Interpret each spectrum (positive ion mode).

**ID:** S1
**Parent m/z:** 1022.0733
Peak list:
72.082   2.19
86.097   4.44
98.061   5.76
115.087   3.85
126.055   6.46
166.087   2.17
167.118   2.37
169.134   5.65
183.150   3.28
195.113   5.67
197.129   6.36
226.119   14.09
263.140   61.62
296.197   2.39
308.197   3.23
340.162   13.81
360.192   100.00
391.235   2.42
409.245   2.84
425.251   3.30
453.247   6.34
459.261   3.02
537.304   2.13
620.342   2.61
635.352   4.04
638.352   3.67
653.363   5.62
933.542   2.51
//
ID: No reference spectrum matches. No confident formula. Fragments with one fitting formula: 169.134 C9H17N2O+, 126.055 C6H8NO2+, 98.061 C5H8NO+. Retention time: 12.3 min.

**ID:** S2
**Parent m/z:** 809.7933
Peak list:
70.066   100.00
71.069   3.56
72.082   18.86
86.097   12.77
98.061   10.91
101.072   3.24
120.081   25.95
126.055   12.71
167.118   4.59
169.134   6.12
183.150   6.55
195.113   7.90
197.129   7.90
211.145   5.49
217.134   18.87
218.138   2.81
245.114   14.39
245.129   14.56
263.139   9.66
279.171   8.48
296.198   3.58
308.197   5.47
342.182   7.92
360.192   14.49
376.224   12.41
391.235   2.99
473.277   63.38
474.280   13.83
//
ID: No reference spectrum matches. No confident formula. Fragments with one fitting formula: 169.134 C9H17N2O+, 126.055 C6H8NO2+, 120.081 C8H10N+, 98.061 C5H8NO+, 86.097 C5H12N+. Retention time: 12.4 min.

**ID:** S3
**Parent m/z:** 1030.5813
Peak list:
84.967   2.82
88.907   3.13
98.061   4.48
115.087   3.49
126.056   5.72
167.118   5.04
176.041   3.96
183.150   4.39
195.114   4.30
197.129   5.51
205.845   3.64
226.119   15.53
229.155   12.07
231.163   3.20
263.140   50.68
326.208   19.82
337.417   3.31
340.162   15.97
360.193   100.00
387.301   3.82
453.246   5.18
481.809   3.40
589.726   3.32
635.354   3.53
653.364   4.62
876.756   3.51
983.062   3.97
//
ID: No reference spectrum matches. No confident formula. Fragments with one fitting formula: 167.118 C9H15N2O+, 126.056 C6H8NO2+. Retention time: 12.4 min.

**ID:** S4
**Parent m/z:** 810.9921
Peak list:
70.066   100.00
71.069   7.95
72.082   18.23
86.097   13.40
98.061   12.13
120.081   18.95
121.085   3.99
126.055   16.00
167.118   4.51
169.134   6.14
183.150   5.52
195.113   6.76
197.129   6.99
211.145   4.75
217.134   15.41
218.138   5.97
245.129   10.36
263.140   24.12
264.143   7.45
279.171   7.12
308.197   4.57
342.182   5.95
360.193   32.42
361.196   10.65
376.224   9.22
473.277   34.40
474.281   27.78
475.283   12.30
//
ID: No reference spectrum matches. No confident formula. Fragments with one fitting formula: 169.134 C9H17N2O+, 126.055 C6H8NO2+, 120.081 C8H10N+, 98.061 C5H8NO+, 86.097 C5H12N+. Retention time: 12.4 min.

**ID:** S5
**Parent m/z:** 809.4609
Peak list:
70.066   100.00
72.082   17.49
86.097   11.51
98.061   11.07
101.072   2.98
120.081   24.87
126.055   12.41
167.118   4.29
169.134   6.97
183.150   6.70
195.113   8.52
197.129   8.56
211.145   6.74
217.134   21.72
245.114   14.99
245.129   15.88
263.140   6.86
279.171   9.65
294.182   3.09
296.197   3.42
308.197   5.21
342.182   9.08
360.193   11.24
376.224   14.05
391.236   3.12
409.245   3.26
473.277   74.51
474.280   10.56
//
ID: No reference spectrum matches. No confident formula. Fragments with one fitting formula: 169.134 C9H17N2O+, 126.055 C6H8NO2+, 120.081 C8H10N+, 98.061 C5H8NO+, 86.097 C5H12N+. Retention time: 12.4 min.

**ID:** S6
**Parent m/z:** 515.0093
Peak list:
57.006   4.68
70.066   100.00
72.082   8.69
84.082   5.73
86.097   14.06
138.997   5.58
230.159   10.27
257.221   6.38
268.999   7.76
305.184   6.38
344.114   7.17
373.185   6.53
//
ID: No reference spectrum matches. No confident formula. Fragments with one fitting formula: 86.097 C5H12N+, 84.082 C5H10N+, 72.082 C4H10N+. Retention time: 12.4 min.

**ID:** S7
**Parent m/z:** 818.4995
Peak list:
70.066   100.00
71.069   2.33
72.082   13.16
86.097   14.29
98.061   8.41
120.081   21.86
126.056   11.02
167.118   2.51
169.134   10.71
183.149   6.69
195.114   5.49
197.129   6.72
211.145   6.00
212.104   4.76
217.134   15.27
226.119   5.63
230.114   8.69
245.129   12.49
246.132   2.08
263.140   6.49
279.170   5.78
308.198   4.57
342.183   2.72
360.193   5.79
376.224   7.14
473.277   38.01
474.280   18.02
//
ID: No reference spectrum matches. No confident formula. Fragments with one fitting formula: 169.134 C9H17N2O+, 126.056 C6H8NO2+, 120.081 C8H10N+, 98.061 C5H8NO+, 86.097 C5H12N+. Retention time: 12.5 min.

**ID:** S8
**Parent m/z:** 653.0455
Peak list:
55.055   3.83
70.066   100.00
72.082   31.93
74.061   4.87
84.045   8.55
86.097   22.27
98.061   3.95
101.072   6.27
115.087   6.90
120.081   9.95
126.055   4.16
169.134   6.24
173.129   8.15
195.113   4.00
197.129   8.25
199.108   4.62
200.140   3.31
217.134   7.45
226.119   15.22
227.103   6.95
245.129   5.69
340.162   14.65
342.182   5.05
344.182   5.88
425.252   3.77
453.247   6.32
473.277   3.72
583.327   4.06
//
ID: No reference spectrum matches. No confident formula. Fragments with one fitting formula: 173.129 C8H17N2O2+, 169.134 C9H17N2O+, 120.081 C8H10N+, 115.087 C5H11N2O+, 101.072 C4H9N2O+, 86.097 C5H12N+, 84.045 C4H6NO+. Retention time: 12.5 min.

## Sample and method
Organism or sample type: Bacillus simplex
Instrument: Q Exactive
Preparation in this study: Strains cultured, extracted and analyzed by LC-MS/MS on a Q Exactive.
Sample: strain: TAGEM15-70-B13
Data set: Tiny Earth JGI strains Batch 1
Tags: Tiny Earth, JGI, Antibiotic Discovery
